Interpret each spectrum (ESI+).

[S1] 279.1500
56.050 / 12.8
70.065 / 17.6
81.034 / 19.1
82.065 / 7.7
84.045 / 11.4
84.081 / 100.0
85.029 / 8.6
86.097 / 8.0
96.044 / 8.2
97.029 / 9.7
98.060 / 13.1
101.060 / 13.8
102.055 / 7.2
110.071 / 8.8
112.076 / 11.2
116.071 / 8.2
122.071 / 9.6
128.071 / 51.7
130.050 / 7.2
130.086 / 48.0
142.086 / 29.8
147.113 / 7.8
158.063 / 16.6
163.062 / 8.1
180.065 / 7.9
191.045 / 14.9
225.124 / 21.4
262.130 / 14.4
Fragments with one fitting formula: 147.113 C6H15N2O2+, 142.086 C7H12NO2+, 130.086 C6H12NO2+, 130.050 C5H8NO3+, 128.071 C6H10NO2+, 116.071 C5H10NO2+, 112.076 C6H10NO+, 102.055 C4H8NO2+, 98.060 C5H8NO+, 96.044 C5H6NO+, 86.097 C5H12N+, 84.081 C5H10N+, 84.045 C4H6NO+, 82.065 C5H8N+, 81.034 C5H5O+, 70.065 C4H8N+, 56.050 C3H6N+. Often a marker: 84.081 (lysine or pipecolate immonium), 70.065 (proline immonium); isomers are possible. Observed at 20 s.

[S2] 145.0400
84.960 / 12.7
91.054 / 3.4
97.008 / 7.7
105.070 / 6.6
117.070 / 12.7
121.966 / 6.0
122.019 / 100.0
Unknown. Observed at 167 s.

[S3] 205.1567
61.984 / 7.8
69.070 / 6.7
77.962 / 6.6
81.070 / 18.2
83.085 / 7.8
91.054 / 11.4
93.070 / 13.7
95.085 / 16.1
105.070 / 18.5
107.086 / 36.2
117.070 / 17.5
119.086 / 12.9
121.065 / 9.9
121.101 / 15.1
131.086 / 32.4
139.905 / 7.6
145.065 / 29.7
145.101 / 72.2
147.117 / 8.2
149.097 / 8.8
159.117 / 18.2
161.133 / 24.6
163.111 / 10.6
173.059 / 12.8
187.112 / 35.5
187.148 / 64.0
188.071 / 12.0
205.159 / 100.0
Fragments with one fitting formula: 159.117 C12H15+, 147.117 C11H15+, 145.101 C11H13+, 131.086 C10H11+, 117.070 C9H9+, 107.086 C8H11+, 95.085 C7H11+, 93.070 C7H9+, 91.054 C7H7+, 83.085 C6H11+, 81.070 C6H9+, 69.070 C5H9+. Often a marker: 91.054 (benzyl or tropylium); isomers are possible. Observed at 231 s.

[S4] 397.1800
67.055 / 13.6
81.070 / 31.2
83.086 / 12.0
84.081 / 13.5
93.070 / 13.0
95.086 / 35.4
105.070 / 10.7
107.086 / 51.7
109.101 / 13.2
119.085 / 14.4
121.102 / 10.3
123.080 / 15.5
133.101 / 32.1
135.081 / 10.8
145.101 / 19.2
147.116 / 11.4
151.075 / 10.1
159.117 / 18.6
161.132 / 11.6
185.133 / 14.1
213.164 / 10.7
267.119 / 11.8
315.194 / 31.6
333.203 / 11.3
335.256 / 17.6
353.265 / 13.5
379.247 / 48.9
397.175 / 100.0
Fragments with one fitting formula: 161.132 C12H17+, 159.117 C12H15+, 147.116 C11H15+, 145.101 C11H13+, 135.081 C9H11O+, 133.101 C10H13+, 121.102 C9H13+, 119.085 C9H11+, 109.101 C8H13+, 107.086 C8H11+, 105.070 C8H9+, 95.086 C7H11+, 93.070 C7H9+, 84.081 C5H10N+, 83.086 C6H11+, 81.070 C6H9+, 67.055 C5H7+. Often a marker: 84.081 (lysine or pipecolate immonium); isomers are possible. Observed at 244 s.

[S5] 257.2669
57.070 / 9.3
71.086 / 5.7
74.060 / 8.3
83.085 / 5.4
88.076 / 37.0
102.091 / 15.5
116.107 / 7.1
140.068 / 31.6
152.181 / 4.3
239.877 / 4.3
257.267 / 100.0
[M+H]+ of C16H33NO; probably Palmitamide, CCCCCCCCCCCCCCCC(N)=O or a near isomer. The selected precursor is its M+1 isotope peak. Confidence 0.85. Observed at 459 s.

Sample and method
Sample origin: Mus musculus
Mass spectrometer: Q Exactive
Study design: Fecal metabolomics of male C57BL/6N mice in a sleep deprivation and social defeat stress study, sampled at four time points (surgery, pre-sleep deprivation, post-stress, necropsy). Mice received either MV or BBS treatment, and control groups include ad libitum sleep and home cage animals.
Time: necropsy
Treatment: MV
Latitude and longitude as deposited: 42.06 N, 87.67 W
Extract: methanol-water (1:1)
Strain: C57BL/6N
Material: stool
Method: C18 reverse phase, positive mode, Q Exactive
Sleep: sleep deprivation
Dataset: ONR Primary - Stool
